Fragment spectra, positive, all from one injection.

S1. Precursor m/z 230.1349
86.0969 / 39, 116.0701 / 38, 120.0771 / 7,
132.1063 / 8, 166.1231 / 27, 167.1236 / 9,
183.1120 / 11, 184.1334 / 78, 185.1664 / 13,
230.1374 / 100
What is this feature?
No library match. No formula scored well. By mass alone: 86.0969 C5H12N+. Commonly read as 86.0969 (leucine or isoleucine immonium), though other structures fit. Observed at 1.6 min.

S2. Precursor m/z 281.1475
91.0564 / 12, 136.0752 / 100 <C8H10NO+>, 137.0783 / 30,
164.1081 / 12, 179.0936 / 10 <C10H13NO2+•>, 182.0781 / 13,
222.1225 / 11, 245.2389 / 11, 264.1223 / 12 <C14H18NO4+>,
281.1507 / 69 <C14H21N2O4+ precursor>
What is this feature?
Tentatively Tyrosyl-Valine, CC(C)C(NC(=O)C(N)Cc1ccc(O)cc1)C(=O)O or a related isomer (C14H20N2O4, [M+H]+). A better scan would help confirm this. Observed at 1.1 min.
Chance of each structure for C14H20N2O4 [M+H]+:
- Tyrosyl-Valine, CC(C)C(NC(=O)C(N)Cc1ccc(O)cc1)C(=O)O: 0.17
- not listed: 0.83

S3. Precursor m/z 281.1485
84.0804 / 9 <C5H10N+>, 136.0762 / 100 <C8H10NO+>, 137.0789 / 28,
162.0880 / 6, 182.0679 / 9, 185.0138 / 7,
187.1080 / 6 <C8H15N2O3+>, 195.0653 / 6 <C10H11O4+>, 211.9483 / 6,
281.1490 / 53 <C14H21N2O4+ precursor>
What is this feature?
Tentatively Tyrosyl-Valine, CC(C)C(NC(=O)C(N)Cc1ccc(O)cc1)C(=O)O or a related isomer (C14H20N2O4, [M+H]+). Class: Carboxylic acids and derivatives. Observed at 1.1 min.
Chance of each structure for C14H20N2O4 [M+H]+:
- Tyrosyl-Valine, CC(C)C(NC(=O)C(N)Cc1ccc(O)cc1)C(=O)O: 0.22
- not listed: 0.78

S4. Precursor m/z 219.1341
86.0965 / 20 <C5H12N+>, 132.1008 / 68 <C6H14NO2+>, 173.1278 / 58 <C8H17N2O2+>,
174.1302 / 7, 201.1272 / 15, 217.1025 / 11,
219.1339 / 100 <C9H19N2O4+ precursor>
What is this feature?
Likely formula C9H18N2O4 ([M+H]+, ion C9H19N2O4+). A better scan would help confirm this. Observed at 0.8 min.
Chance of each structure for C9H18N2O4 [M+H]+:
- Serylleucine, CC(C)CC(NC(=O)C(N)CO)C(=O)O: 0.20
- CC(C)CC(NC(=O)C(O)CN)C(=O)O: 0.03
- not listed: 0.77

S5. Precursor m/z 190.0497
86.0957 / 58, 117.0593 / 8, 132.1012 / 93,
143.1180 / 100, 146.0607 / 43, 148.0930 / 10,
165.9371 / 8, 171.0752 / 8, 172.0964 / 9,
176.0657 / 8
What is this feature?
Tentative composition C10H8NO3+. A better scan would help confirm this. Much of the strong signal is not assigned to this ion. Observed at 1.0 min.

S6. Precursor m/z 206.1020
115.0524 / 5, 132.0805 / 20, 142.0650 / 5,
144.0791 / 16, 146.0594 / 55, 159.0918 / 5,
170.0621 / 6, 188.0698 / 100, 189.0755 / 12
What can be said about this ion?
Tentative composition C8H16NO5+. This spectrum alone may not be enough to confirm it. Much of the strong signal is not assigned to this ion. Observed at 1.6 min.

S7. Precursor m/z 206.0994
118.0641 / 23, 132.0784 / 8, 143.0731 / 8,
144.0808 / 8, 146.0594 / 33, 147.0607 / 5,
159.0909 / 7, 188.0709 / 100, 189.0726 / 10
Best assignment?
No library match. No formula scored well. By mass alone: 144.0808 C10H10N+, 118.0641 C8H8N+. Observed at 1.5 min.

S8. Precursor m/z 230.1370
86.0956 / 100 <C5H12N+>, 116.0699 / 38 <C5H10NO2+>, 120.0335 / 9,
132.1005 / 21, 166.1243 / 12, 184.1336 / 56 <C10H18NO2+>,
185.1359 / 9, 185.1686 / 12, 203.0538 / 10,
230.1388 / 89 <C11H20NO4+ precursor>
What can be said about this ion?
Likely formula C11H19NO4 ([M+H]+, ion C11H20NO4+). A better scan would help confirm this. Observed at 1.6 min.
Chance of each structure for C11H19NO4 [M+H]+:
- 1-(5-carboxypentyl)pyrrolidine-2-carboxylic acid, O=C(O)CCCCCN1CCCC1C(=O)O: 0.39
- CC(C)CC(C(=O)O)N1CCCC1C(=O)O: 0.03
- not listed: 0.58

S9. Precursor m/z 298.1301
130.0644 / 20 <C9H8N+>, 136.0760 / 10 <C8H10NO+>, 152.0569 / 23,
234.1098 / 19, 238.8205 / 10, 252.1225 / 13 <C13H18NO4+>,
262.1117 / 29, 280.1191 / 100 <C14H18NO5+>, 281.1238 / 22,
296.1677 / 10
Annotation?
Tentative composition C14H20NO6+. A better scan would help confirm this. Observed at 0.8 min.

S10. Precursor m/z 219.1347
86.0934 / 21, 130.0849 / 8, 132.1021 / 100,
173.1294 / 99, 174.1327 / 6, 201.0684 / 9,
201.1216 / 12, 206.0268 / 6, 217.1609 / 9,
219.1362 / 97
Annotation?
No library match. No formula scored well. Precursor loses CH2O2 to 173.1294. By mass alone: 132.1021 C6H14NO2+. Observed at 0.7 min.

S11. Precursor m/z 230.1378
86.0958 / 100 <C5H12N+>, 116.0709 / 6 <C5H10NO2+>, 118.0876 / 7,
132.1015 / 6 <C6H14NO2+>, 167.1330 / 4, 184.1349 / 38,
185.1620 / 6, 230.1411 / 41
Identity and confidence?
Likely formula C11H19NO4 ([M+H]+, ion C11H20NO4+). A better scan would help confirm this. Observed at 1.5 min.

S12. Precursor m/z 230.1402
86.0958 / 100 <C5H12N+>, 184.1325 / 7 <C10H18NO2+>, 185.1647 / 5,
230.1395 / 6 <C11H20NO4+ precursor>
What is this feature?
The ion is C11H20NO4+. A better scan would help confirm this. Observed at 1.3 min.

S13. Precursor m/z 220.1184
86.0964 / 61 <C5H12N+>, 90.0539 / 33 <C3H8NO2+>, 132.1010 / 87 <C6H14NO2+>,
136.9297 / 9, 144.0326 / 12, 173.1281 / 100,
174.1319 / 18, 183.0445 / 11, 201.0675 / 23,
202.1100 / 11
What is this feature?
Likely formula C9H17NO5 ([M+H]+, ion C9H18NO5+). Observed at 0.8 min.

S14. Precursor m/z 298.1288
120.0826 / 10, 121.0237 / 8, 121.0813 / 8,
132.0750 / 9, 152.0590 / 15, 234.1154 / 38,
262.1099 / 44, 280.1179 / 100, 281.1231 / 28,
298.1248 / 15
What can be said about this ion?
Tentative composition C14H20NO6+. Observed at 0.8 min.

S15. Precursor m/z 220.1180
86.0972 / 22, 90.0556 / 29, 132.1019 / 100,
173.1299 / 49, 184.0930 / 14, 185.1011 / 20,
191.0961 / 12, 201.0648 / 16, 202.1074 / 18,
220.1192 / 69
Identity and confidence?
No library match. No formula scored well. Precursor loses H2O to 202.1074. By mass alone: 132.1019 C6H14NO2+, 90.0556 C3H8NO2+, 86.0972 C5H12N+. Commonly read as 86.0972 (leucine or isoleucine immonium), though other structures fit. Observed at 0.9 min.

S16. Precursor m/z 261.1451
83.0597 / 7 <C4H7N2+>, 86.0957 / 18 <C5H12N+>, 102.0549 / 7 <C4H8NO2+>,
129.0639 / 7, 132.1034 / 20, 197.1291 / 43 <C10H17N2O2+>,
242.1529 / 39, 243.1336 / 100 <C11H19N2O4+>, 244.1450 / 22,
261.1457 / 11 <C11H21N2O5+ precursor>
Identity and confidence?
Likely formula C11H20N2O5 ([M+H]+, ion C11H21N2O5+). A better scan would help confirm this. Observed at 0.9 min.
Chance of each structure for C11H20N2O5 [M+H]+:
- gamma-Glutamylleucine, CC(C)CC(NC(=O)CCC(N)C(=O)O)C(=O)O: 0.30
- glutamylisoleucine, CCC(C)C(NC(=O)C(N)CCC(=O)O)C(=O)O: 0.06
- not listed: 0.64

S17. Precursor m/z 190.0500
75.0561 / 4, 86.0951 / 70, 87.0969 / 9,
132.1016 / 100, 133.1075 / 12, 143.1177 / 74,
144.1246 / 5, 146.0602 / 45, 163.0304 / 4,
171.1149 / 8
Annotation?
Tentative composition C10H8NO3+. Much of the strong signal is not assigned to this ion. Observed at 0.9 min.

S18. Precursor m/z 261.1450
84.0434 / 13 <C4H6NO+>, 86.0960 / 25 <C5H12N+>, 129.0673 / 10,
132.1008 / 21 <C6H14NO2+>, 197.1285 / 69 <C10H17N2O2+>, 198.1336 / 8,
225.1219 / 10 <C11H17N2O3+>, 242.1505 / 37, 243.1335 / 100 <C11H19N2O4+>,
244.1329 / 14
What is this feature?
Tentatively Glu-Leu, CC(C)CC(NC(=O)C(N)CCC(=O)O)C(=O)O or a related isomer (C11H20N2O5, [M+H]+). Observed at 0.9 min.
Chance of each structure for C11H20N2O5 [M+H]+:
- Glu-Leu, CC(C)CC(NC(=O)C(N)CCC(=O)O)C(=O)O: 0.18
- glutamylisoleucine, CCC(C)C(NC(=O)C(N)CCC(=O)O)C(=O)O: 0.14
- gamma-Glutamylleucine, CC(C)CC(NC(=O)CCC(N)C(=O)O)C(=O)O: 0.05
- not listed: 0.63

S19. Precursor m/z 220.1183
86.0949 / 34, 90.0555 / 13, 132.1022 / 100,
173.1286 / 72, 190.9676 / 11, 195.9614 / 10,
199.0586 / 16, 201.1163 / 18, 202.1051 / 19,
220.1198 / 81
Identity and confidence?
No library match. No formula scored well. By mass alone: 132.1022 C6H14NO2+, 90.0555 C3H8NO2+. Observed at 0.9 min.

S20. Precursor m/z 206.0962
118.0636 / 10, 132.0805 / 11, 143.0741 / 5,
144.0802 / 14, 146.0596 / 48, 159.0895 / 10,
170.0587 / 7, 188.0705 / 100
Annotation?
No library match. No formula scored well. Observed at 1.6 min.

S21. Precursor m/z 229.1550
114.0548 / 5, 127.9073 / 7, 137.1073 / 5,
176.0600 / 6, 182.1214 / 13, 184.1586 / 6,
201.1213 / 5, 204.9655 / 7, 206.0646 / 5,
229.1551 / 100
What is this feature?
The ion is C11H21N2O3+. A better scan would help confirm this. Observed at 1.0 min.

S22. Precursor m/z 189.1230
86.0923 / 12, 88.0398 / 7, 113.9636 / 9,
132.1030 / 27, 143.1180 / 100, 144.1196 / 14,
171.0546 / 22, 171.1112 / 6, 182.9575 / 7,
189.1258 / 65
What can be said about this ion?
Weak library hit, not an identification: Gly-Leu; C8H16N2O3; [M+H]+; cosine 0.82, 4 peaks. Ranked ion formulas (unconfirmed): C8H17N2O3+, score 0.82. The first would be C8H16N2O3 as [M+H]+. If C8H17N2O3+: assigned ions: 143.1180 C7H15N2O+, 88.0398 C3H6NO2+. Precursor loses CH2O2 to 143.1180. Observed at 0.8 min.

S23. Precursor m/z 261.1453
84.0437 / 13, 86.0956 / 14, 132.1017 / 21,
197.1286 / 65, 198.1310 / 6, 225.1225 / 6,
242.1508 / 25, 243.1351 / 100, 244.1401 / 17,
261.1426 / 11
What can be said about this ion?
The ion is C11H21N2O5+. Observed at 0.9 min.

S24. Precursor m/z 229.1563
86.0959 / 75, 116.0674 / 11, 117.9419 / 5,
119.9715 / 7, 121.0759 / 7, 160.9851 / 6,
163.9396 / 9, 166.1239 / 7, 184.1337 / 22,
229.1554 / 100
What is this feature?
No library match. No formula scored well. Precursor loses CH3NO to 184.1337. Observed at 1.4 min.

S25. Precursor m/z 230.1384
86.0954 / 100 <C5H12N+>, 116.0695 / 5 <C5H10NO2+>, 184.1355 / 11,
185.1654 / 4, 230.1382 / 32 <C11H20NO4+ precursor>
What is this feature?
Likely formula C11H19NO4 ([M+H]+, ion C11H20NO4+). A better scan would help confirm this. Observed at 1.5 min.

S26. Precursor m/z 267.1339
120.0808 / 100 <C8H10N+>, 121.0839 / 13, 167.0866 / 7,
170.1100 / 7, 203.9438 / 7, 207.1312 / 7,
208.1076 / 7, 234.0439 / 6, 249.1216 / 8 <C13H17N2O3+>,
267.1310 / 33 <C13H19N2O4+ precursor>
Identity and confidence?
Likely formula C13H18N2O4 ([M+H]+, ion C13H19N2O4+). Observed at 0.7 min.

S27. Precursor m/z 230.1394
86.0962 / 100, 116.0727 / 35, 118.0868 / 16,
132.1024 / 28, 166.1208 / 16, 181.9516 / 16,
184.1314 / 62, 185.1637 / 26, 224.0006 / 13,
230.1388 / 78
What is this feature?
Likely formula C11H19NO4 ([M+H]+, ion C11H20NO4+). Observed at 1.5 min.

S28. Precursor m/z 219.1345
86.0948 / 19, 118.0843 / 10, 119.0902 / 4,
132.1023 / 83 <C6H14NO2+>, 146.0283 / 5, 171.1428 / 4,
173.1298 / 59, 200.1330 / 8, 201.1236 / 9 <C9H17N2O3+>,
219.1345 / 100 <C9H19N2O4+ precursor>
Annotation?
Tentatively Serylleucine, CC(C)CC(NC(=O)C(N)CO)C(=O)O or a related isomer (C9H18N2O4, [M+H]+). A better scan would help confirm this. Observed at 0.7 min.
Chance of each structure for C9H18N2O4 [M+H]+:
- Serylleucine, CC(C)CC(NC(=O)C(N)CO)C(=O)O: 0.19
- CC(C)CC(NC(=O)C(O)CN)C(=O)O: 0.03
- not listed: 0.78

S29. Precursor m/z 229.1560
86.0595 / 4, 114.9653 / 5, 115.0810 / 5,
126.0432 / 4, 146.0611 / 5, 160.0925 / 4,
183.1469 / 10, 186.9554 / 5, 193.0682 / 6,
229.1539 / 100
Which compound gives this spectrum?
Tentative composition C11H21N2O3+. A better scan would help confirm this. Observed at 1.0 min.

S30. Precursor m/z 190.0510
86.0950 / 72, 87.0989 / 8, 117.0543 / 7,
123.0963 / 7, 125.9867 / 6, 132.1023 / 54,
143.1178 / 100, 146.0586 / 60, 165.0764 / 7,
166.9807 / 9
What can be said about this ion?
Tentative composition C10H8NO3+. A better scan would help confirm this. Much of the strong signal is not assigned to this ion. Observed at 1.0 min.

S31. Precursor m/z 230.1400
86.0967 / 44 <C5H12N+>, 116.0693 / 24, 132.1010 / 37 <C6H14NO2+>,
166.1239 / 20, 167.1240 / 7, 184.1326 / 41 <C10H18NO2+>,
185.1646 / 14, 201.1254 / 9, 217.1751 / 6,
230.1382 / 100 <C11H20NO4+ precursor>
Annotation?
Tentative composition C11H20NO4+. A better scan would help confirm this. Observed at 1.6 min.

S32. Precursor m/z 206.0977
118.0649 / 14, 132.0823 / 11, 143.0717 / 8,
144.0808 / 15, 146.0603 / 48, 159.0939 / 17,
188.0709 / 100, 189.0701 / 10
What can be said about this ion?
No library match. No formula scored well. Precursor loses NH3 to 189.0701. By mass alone: 118.0649 C8H8N+. Observed at 1.6 min.

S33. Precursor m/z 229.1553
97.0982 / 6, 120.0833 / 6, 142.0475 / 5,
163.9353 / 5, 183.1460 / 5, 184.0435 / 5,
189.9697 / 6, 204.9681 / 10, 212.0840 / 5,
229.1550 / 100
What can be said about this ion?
Tentative composition C11H21N2O3+. A better scan would help confirm this. Observed at 1.0 min.

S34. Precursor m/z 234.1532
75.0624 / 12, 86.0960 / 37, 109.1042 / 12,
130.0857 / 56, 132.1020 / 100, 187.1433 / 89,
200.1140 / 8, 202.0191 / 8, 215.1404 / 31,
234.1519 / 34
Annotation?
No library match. No formula scored well. By mass alone: 132.1020 C6H14NO2+, 86.0960 C5H12N+. Commonly read as 86.0960 (leucine or isoleucine immonium), though other structures fit. Observed at 0.9 min.

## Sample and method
Organism or sample type: Homo sapiens
Acquired on: maXis impact HD
Preparation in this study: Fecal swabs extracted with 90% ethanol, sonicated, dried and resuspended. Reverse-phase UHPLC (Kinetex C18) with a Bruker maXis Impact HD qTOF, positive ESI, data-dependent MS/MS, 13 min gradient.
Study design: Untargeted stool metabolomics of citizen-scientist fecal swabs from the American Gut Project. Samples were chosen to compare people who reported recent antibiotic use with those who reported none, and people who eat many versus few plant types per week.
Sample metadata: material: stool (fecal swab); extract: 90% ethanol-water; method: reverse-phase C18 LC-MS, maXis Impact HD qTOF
Dataset: American Gut Phase 1 - Metabolomics
Repository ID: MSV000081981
